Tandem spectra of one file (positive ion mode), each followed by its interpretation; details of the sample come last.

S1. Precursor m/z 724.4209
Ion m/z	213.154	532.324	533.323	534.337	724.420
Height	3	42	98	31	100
Ion formula probably C42H57N3NaO6+. What was isolated is the M+2 isotope of that ion. RT = 27.6 min

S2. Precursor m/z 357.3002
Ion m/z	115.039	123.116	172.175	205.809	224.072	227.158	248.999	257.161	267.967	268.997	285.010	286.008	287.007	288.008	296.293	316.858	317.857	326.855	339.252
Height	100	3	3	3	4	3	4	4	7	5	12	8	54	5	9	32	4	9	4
Ion formula probably C21H41O4+. RT = 28.3 min

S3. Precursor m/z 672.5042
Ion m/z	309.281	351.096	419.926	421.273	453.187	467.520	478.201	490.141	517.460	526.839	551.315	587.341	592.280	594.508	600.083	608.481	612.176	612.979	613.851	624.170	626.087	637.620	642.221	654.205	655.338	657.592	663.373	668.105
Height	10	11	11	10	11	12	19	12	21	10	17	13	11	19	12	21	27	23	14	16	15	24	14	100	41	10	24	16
Ion formula C37H70NO9+; adduct and structure open. A better scan would help confirm this. RT = 28.4 min

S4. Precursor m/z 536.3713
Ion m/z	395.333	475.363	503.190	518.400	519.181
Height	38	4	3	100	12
Ion formula C27H55NO7P+; adduct and structure open. A better scan would help confirm this. Much of the strong signal is not assigned to this ion. RT = 27.9 min

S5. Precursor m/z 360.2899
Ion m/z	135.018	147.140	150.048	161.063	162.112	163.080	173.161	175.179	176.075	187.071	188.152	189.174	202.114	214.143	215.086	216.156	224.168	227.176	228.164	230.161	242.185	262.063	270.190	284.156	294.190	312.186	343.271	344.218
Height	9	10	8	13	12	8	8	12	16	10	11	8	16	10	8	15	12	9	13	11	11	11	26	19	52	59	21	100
Ion formula probably C23H38NO2+. A better scan would help confirm this. Much of the strong signal is not assigned to this ion. RT = 28.3 min

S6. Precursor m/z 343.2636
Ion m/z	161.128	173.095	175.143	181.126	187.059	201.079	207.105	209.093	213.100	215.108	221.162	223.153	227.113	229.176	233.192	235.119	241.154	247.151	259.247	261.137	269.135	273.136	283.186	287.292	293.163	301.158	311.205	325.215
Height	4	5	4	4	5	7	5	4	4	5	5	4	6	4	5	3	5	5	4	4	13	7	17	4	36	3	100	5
Ion formula C23H35O2+; adduct and structure open. A better scan would help confirm this. Much of the strong signal is not assigned to this ion. RT = 28.2 min

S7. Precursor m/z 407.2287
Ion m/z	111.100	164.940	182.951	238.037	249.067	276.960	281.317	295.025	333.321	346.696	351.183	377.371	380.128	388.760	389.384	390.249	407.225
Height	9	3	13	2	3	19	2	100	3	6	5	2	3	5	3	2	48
Ion formula C20H39O4S2+; adduct and structure open. A better scan would help confirm this. Much of the strong signal is not assigned to this ion. RT = 27.5 min

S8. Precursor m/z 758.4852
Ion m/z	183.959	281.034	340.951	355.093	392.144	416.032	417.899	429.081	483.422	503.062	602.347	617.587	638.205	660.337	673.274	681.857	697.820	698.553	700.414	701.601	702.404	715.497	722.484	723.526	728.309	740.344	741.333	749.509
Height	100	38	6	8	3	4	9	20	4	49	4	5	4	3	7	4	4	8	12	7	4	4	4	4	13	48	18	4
Ion formula probably C44H64N5O6+. This ion alone may not settle the call. Much of the strong signal is not assigned to this ion. RT = 27.4 min

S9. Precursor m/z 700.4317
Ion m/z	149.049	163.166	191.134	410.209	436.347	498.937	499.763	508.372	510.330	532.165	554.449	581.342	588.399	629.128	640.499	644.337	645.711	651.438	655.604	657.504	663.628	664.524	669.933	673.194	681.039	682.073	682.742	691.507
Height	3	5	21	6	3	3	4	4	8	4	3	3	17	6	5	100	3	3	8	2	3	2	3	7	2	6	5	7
Ion formula probably C42H58N3O6+. This ion alone may not settle the call. Much of the strong signal is not assigned to this ion. RT = 27.5 min

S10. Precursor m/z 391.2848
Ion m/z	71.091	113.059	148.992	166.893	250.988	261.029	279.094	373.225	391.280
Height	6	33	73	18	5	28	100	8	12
Ion formula probably C24H39O4+. A better scan would help confirm this. Much of the strong signal is not assigned to this ion. RT = 27.9 min

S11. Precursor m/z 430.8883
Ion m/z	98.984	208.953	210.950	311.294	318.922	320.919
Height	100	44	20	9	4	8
Likely inorganic or metal-containing ion. RT = 28.1 min

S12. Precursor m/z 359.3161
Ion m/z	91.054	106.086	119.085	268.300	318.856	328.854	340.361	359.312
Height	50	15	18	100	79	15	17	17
Ion formula probably C21H43O4+. This ion alone may not settle the call. RT = 27.8 min

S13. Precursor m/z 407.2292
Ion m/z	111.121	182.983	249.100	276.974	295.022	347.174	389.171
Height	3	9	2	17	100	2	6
Ion formula C20H39O4S2+; adduct and structure open. A better scan would help confirm this. Much of the strong signal is not assigned to this ion. RT = 28.5 min

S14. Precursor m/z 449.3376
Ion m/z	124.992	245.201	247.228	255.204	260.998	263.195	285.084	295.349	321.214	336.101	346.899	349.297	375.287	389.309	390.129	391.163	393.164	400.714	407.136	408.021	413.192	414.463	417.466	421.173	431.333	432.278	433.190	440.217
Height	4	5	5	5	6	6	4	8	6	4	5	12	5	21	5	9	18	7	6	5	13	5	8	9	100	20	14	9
Ion formula probably C26H45N2O4+. RT = 28.7 min

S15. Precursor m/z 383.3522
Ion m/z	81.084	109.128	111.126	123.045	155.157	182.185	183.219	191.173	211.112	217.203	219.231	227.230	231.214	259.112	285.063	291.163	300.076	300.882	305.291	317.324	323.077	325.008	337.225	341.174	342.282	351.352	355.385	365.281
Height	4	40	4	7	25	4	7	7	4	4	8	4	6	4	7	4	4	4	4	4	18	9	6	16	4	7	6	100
Ion formula C24H47O3+; adduct and structure open. A better scan would help confirm this. RT = 27.8 min

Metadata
Sample origin: Homo sapiens
Acquired on: LTQ Orbitrap Velos
Strain: Calu-3
Time: 36 h
Treatment: mock infection
Extract: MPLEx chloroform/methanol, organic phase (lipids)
Material: cultured lung cells, lipid extract
Method: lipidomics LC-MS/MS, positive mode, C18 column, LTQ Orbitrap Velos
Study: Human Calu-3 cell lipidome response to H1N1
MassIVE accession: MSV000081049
